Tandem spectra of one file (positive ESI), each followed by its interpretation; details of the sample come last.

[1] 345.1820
60.0810 9 C3H10N+
67.0544 6 C5H7+
69.0698 5 C5H9+
70.0651 12 C4H8N+
72.0807 6 C4H10N+
84.0444 4 C4H6NO+
84.0808 14 C5H10N+
85.0284 43 C4H5O2+
86.0320 4
86.0965 35 C5H12N+
87.0999 6
95.0855 26 C7H11+
96.0887 7
109.1011 4 C8H13+
116.0706 8 C5H10NO2+
140.0709 6 C7H10NO2+
165.0914 4 C10H13O2+ loss of C9H12N2O2
172.0399 5 C10H6NO2+ loss of C9H19NO2
183.1039 4
196.1124 7 C14H14N+ loss of C5H11NO4
199.1801 4
204.0659 11 C11H10NO3+ loss of C8H15NO
208.1131 4 C15H14N+ loss of C4H11NO4
211.0997 7
211.1232 7 C14H15N2+ loss of C5H10O4
224.1099 11
227.1747 5
236.1066 11 C16H14NO+ loss of C3H11NO3
239.0938 17 C15H13NO2+•
239.1183 27 C15H15N2O+ loss of C4H10O3
253.1329 4
254.0910 5
254.1175 100 C16H16NO2+ loss of C3H9NO2
281.1292 7 C17H17N2O2+ loss of C2H8O2
296.1285 44 C18H18NO3+ loss of CH7NO
313.1551 6 C18H21N2O3+ loss of CH4O
Interpretation: Tentative composition C19H25N2O4+. This spectrum alone may not be enough to confirm it. Estimated probability 0.59. RT 241 s.

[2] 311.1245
57.0702 28 C4H9+
69.0699 2
70.0651 3
80.0495 19 C5H6N+
82.0286 2
84.0808 14 C5H10N+
85.0648 3
86.0966 4
92.0494 2
96.0449 2
100.0395 2
105.0336 7 C7H5O+
108.0445 20 C6H6NO+
110.0600 3
120.0447 4
121.0286 6 C7H5O2+ loss of C7H14N2O4
125.0349 12 C5H5N2O2+ loss of C9H14O4
126.0553 11 C6H8NO2+ loss of C8H11NO4
136.0396 6 C7H6NO2+ loss of C7H13NO4
139.0505 2
148.0392 12 C8H6NO2+ loss of C6H13NO4
151.0502 31 C7H7N2O2+ loss of C7H12O4
152.0706 2
154.0502 3
157.0856 2
163.0501 4
164.1067 2
166.0497 5 C8H8NO3+ loss of C6H11NO3
167.0455 2
178.1228 3
179.0452 100 C8H7N2O3+ loss of C6H12O3
191.0450 25 C9H7N2O3+ loss of C5H12O3
206.1178 3
209.0556 13 C9H9N2O4+ loss of C5H10O2
269.1510 3
283.1654 2
Interpretation: Ion C14H19N2O6+, likely [M+H]+ of C14H18N2O6; structure open. Estimated probability 0.78. RT 242 s.

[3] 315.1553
55.0545 13 C4H7+
67.0543 11 C5H7+
69.0700 32 C5H9+
70.0652 20 C4H8N+
72.0808 13 C4H10N+
79.0544 17 C6H7+
81.0700 25 C6H9+
82.0652 22 C5H8N+
83.0493 11 C5H7O+
84.0808 100 C5H10N+
86.0601 15 C4H8NO+
86.0966 10 C5H12N+
93.0699 30 C7H9+
95.0857 12 C7H11+
97.0649 10 C6H9O+
97.1013 11 C7H13+
105.0703 11 C8H9+
114.0550 10 C5H8NO2+
114.0665 55
116.0700 12
121.1013 46 C9H13+ loss of C5H10N2O6
124.1122 100 C8H14N+ loss of C6H9NO6
126.1279 24 C8H16N+ loss of C6H7NO6
128.0707 68 C6H10NO2+ loss of C8H13NO4
130.0865 14 C6H12NO2+ loss of C8H11NO4
139.1120 45 C9H15O+ loss of C5H8N2O5
142.1228 16 C8H16NO+ loss of C6H7NO5
150.0913 42 C9H12NO+ loss of C5H11NO5
168.1017 13 C9H14NO2+ loss of C5H9NO4
182.1182 13 C10H16NO2+ loss of C4H7NO4
203.1282 70 C10H19O4+ loss of C4H4N2O2
211.1438 37 C11H19N2O2+ loss of C3H4O4
255.1104 13 C12H17NO5+•
255.1340 93 C12H19N2O4+ loss of C2H4O2
259.1906 24
315.1583 46 precursor
Interpretation: Tentative composition C14H23N2O6+. Another ion of the same compound would help confirm this. Estimated probability 0.83. RT 244 s.

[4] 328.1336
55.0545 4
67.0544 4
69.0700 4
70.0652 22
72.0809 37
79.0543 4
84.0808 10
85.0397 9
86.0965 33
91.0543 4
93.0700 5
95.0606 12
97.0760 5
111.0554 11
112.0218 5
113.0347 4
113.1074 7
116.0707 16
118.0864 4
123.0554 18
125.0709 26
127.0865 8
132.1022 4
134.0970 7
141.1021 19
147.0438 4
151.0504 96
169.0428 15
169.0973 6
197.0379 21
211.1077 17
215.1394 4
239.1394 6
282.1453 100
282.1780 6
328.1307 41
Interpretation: Tentative formulas, best first: C14H22N3O4S+ (100% of fragment height). Fragments with one fitting formula: 134.0970 C9H12N+, 116.0707 C5H10NO2+, 113.1074 C6H13N2+, 111.0554 C5H7N2O+, 97.0760 C5H9N2+, 95.0606 C5H7N2+, 93.0700 C7H9+, 86.0965 C5H12N+, 85.0397 C3H5N2O+, 84.0808 C5H10N+, 72.0809 C4H10N+, 70.0652 C4H8N+. Often a marker: 86.0965 (leucine or isoleucine immonium), 70.0652 (proline immonium); isomers are possible. RT 253 s.

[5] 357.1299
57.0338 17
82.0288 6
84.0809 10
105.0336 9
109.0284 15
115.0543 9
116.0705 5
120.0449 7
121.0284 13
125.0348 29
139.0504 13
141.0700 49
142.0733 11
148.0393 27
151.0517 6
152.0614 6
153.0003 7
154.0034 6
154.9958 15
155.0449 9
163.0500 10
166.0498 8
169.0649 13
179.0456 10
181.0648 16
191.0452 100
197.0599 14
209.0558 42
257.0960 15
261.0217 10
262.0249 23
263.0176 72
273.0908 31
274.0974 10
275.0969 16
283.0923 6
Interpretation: Probably not a sample metabolite as such: calcium adduct ion, CaC13H25N4O3S+. Estimated probability 0.52. RT 259 s.

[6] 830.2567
55.0545 8 C4H7+
70.0654 17
71.0492 4 C4H7O+
72.0809 4
83.0492 37 C5H7O+
84.0809 8
85.0285 86 C4H5O2+
86.0965 11
95.0128 34 C5H3O2+
95.0492 7 C6H7O+
99.0438 4
107.0491 4 C7H7O+
110.0718 5
111.0442 26 C6H7O2+
113.0235 14 C5H5O3+
123.0080 18
127.0390 24 C6H7O3+
129.0548 8 C6H9O3+
131.0494 4
141.0184 100 C6H5O4+
149.0597 4
157.0497 22 C7H9O4+
159.0290 5 C6H7O5+
159.0453 5 C10H7O2+
163.0393 10 C9H7O3+
177.0550 7 C10H9O3+
183.0291 12 C8H7O5+
201.0394 24 C8H9O6+
223.0601 4
241.1663 4
261.0602 50 C10H13O8+
301.0714 14 C16H13O6+
311.0754 9 C14H15O8+
329.0873 5 C14H17O9+
353.0894 4
441.5170 4
Interpretation: Ion C32H48NO24+, likely [M+NH4]+ of C32H44O24; structure open. Estimated probability 0.80. RT 263 s.

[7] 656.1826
65.0388 2
70.0651 9
84.0442 3
84.0809 5
86.0966 6
89.0388 2
91.0542 22 C7H7+
110.0714 3
116.0706 2
119.0492 33 C8H7O+
120.0809 3
136.0533 2
147.0441 30 C9H7O2+
157.0395 4
164.0474 2
175.0391 56 C10H7O3+
179.0704 2
181.0497 13 C9H9O4+
207.0654 100 C11H11O4+
215.0938 2
309.0631 2
364.2104 2
416.7140 2
560.2658 2
Interpretation: Ion C28H34NO17+, likely [M+NH4]+ of C28H30O17; structure open. Likely class: Organooxygen compounds. Estimated probability 0.76. RT 267 s.

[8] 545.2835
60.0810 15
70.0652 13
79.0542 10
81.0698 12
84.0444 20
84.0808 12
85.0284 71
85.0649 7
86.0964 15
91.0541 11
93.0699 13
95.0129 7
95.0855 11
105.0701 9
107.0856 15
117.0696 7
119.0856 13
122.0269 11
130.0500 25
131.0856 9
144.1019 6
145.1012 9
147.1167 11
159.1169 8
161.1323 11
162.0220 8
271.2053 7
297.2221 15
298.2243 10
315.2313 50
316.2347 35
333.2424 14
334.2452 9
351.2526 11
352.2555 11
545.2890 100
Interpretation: Fragments with one fitting formula: 159.1169 C12H15+, 145.1012 C11H13+, 131.0856 C10H11+, 130.0500 C5H8NO3+, 119.0856 C9H11+, 107.0856 C8H11+, 105.0701 C8H9+, 95.0855 C7H11+, 95.0129 C5H3O2+, 93.0699 C7H9+, 91.0541 C7H7+, 86.0964 C5H12N+, 85.0284 C4H5O2+, 84.0808 C5H10N+, 84.0444 C4H6NO+, 81.0698 C6H9+, 79.0542 C6H7+, 70.0652 C4H8N+, 60.0810 C3H10N+. Often a marker: 91.0541 (benzyl or tropylium), 86.0964 (leucine or isoleucine immonium), 85.0284 (the acylcarnitine marker); isomers are possible. RT 270 s.

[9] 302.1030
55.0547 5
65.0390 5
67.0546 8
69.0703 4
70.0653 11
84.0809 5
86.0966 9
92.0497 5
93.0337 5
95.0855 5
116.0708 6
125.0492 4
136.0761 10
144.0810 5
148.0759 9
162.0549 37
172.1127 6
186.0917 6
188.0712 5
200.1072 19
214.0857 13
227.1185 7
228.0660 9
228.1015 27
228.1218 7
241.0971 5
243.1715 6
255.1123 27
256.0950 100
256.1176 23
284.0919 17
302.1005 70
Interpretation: Tentative formulas, best first: C14H17NNaO5+ (84% of fragment height). Losses from the precursor: H2O to 284.0919, C2H2O3 to 228.1015. Fragments with one fitting formula: 172.1127 C12H14N+, 144.0810 C10H10N+, 116.0708 C5H10NO2+, 95.0855 C7H11+, 92.0497 C6H6N+, 86.0966 C5H12N+, 84.0809 C5H10N+, 70.0653 C4H8N+, 67.0546 C5H7+, 65.0390 C5H5+. RT 271 s.

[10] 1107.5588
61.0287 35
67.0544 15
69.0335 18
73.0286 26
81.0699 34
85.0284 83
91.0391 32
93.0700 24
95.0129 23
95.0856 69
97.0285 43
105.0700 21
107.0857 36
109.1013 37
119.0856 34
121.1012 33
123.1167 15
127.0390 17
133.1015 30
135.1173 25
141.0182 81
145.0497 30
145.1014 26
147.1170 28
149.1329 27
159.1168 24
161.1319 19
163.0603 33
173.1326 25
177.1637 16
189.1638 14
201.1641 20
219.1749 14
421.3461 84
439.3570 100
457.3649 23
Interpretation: Fragments with one fitting formula: 149.1329 C11H17+, 147.1170 C11H15+, 145.1014 C11H13+, 135.1173 C10H15+, 133.1015 C10H13+, 121.1012 C9H13+, 119.0856 C9H11+, 109.1013 C8H13+, 107.0857 C8H11+, 105.0700 C8H9+, 95.0856 C7H11+, 95.0129 C5H3O2+, 93.0700 C7H9+, 91.0391 C3H7O3+, 85.0284 C4H5O2+, 81.0699 C6H9+, 73.0286 C3H5O2+, 67.0544 C5H7+, 61.0287 C2H5O2+. RT 272 s.

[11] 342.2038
58.8893 2
67.0544 2
69.0701 11 C5H9+
70.0653 7 C4H8N+
72.0807 3
73.0399 3
81.0699 4
84.0808 9 C5H10N+
85.0397 22 C3H5N2O+
86.0964 100 C5H12N+
87.0440 2
87.0527 2
93.0701 3
95.0855 3
96.0807 6 C6H10N+
99.0442 2
105.0700 3
109.0647 2
113.0347 8 C4H5N2O2+
113.1074 19 C6H13N2+
116.0708 4 C5H10NO2+
121.1015 2
124.0754 2
132.1021 17 C6H14NO2+
141.1022 54 C7H13N2O+
155.1181 3
168.0817 2
169.0967 15 C8H13N2O2+ loss of C8H15NO3
211.1078 49 C10H15N2O3+ loss of C6H13NO2
212.1068 3
219.8937 2
255.1124 7
280.1687 3
301.1181 4
342.2044 21 precursor
Interpretation: Tentative composition C16H28N3O5+. Estimated probability 0.82. RT 278 s.

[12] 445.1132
67.0544 1
70.0652 2
72.0808 16
79.0542 1
84.0807 3
85.0284 1
86.0965 3
105.0696 1
107.0492 2
107.0857 1
116.0702 1
117.0333 1
118.0415 2
137.0236 1
137.0597 20 C8H9O2+
145.0285 5 C9H5O2+
146.0318 3
148.1122 13
149.1155 5
177.0545 7 C10H9O3+
178.0586 4
179.0704 3
213.0908 4 C14H13O2+
226.0623 2
235.1442 2
236.1474 2
237.0549 4 C15H9O3+
250.1436 12
253.0481 4
254.0570 5
267.1699 8
268.1738 2
269.0807 100 C16H13O4+ loss of C6H8O6
Interpretation: Tentative composition C22H21O10+. Estimated probability 0.58. RT 279 s.
Candidates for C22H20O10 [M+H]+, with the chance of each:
Formononetin 7-O-glucuronide, COc1ccc(-c2coc3cc(OC4OC(C(=O)O)C(O)C(O)C4O)ccc3c2=O)cc1, p=32%
COc1cc2c(=O)c(-c3ccccc3)coc2cc1OC1OC(C(=O)O)C(O)C(O)C1O, p=4%
not listed, p=64%

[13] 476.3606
52.9287 4
55.0547 8 C4H7+
57.0340 5 C3H5O+
60.0813 24 C3H10N+
67.0546 17 C5H7+
69.0702 10 C5H9+
70.0655 4
71.0495 3
79.0545 7 C6H7+
81.0703 23 C6H9+
83.0858 2
84.0812 6 C5H10N+
85.0288 100 C4H5O2+
86.0319 6
86.0968 3
91.0547 4
93.0706 8 C7H9+
95.0861 16 C7H11+
107.0860 5 C8H11+
109.1018 9 C8H13+
116.0714 2
119.0865 3
120.0816 4 C8H10N+
121.1009 3
122.0276 5
123.1173 5 C9H15+
126.0223 3
130.0505 6 C5H8NO3+
131.0863 3
139.1122 2
144.1030 9 C7H14NO2+
145.1019 3
254.1470 3
279.2330 3
300.1439 2
476.3600 99 precursor
Interpretation: A weak lead: CAR 18:0;O3, C25H49NO7, [M+H]+. Estimated probability 0.79. RT 285 s.

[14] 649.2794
70.0655 14 C4H8N+
79.0544 8 C6H7+
81.0701 7 C6H9+
84.0812 7 C5H10N+
86.0968 13 C5H12N+
105.0703 7 C8H9+
107.0490 7 C7H7O+
107.0862 8 C8H11+
117.0342 8 C8H5O+
119.0856 7 C9H11+
120.0813 8 C8H10N+
126.0226 16
132.0812 6 C9H10N+
137.0605 6 C8H9O2+
145.0290 22 C9H5O2+
167.0705 32 C9H11O3+
172.0367 7
177.0555 52 C10H9O3+
178.0882 9 C10H12NO2+
201.0553 66 C12H9O3+
213.0550 31 C13H9O3+
231.0663 13 C13H11O4+
235.0025 6
247.0782 9 C5H15N2O9+
257.2498 7
275.0719 9
280.1193 6 C14H18NO5+
303.0661 18 C19H11O4+
320.0699 11
335.0923 32 C20H15O5+
355.1189 23 C20H19O6+
367.1177 100
385.1275 17
443.2179 11 C24H31N2O6+
464.2848 24
473.2327 11
Interpretation: Ion C35H41N2O10+, likely [M+H]+ of C35H40N2O10; structure open. A better scan would help confirm this. Estimated probability 0.79. RT 301 s.

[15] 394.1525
67.0546 1
69.0701 1
70.0654 1
73.0288 2
81.0702 2
84.0811 5 C5H10N+
85.0289 2
86.0969 1
93.0703 1
95.0860 1
113.0237 2
120.0814 1
137.0602 2
161.0842 1
162.0920 1
189.0797 2
190.0872 30 C11H12NO2+
218.1186 100 C13H16NO2+ loss of C6H8O6
394.1509 17 precursor
Interpretation: Ion C19H24NO8+, likely [M+H]+ of C19H23NO8; structure open. Estimated probability 0.87. RT 305 s.

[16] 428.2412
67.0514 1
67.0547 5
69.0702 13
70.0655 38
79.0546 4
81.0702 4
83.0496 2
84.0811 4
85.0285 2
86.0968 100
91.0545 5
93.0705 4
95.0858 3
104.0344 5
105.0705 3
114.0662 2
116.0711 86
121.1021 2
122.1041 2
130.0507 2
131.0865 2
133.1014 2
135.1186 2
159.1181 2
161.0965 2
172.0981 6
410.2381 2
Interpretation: Tentative formulas, best first: C20H34N3O7+ (95% of fragment height). Fragments with one fitting formula: 116.0711 C5H10NO2+, 91.0545 C7H7+, 86.0968 C5H12N+, 70.0655 C4H8N+, 69.0702 C5H9+. Often a marker: 86.0968 (leucine or isoleucine immonium), 70.0655 (proline immonium); isomers are possible. RT 309 s.

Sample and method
Organism or sample type: Mus musculus
Mass spectrometer: Q Exactive
Sample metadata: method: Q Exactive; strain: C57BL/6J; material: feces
Data set: Hyperglycemic Gut Antibiotic Resilience
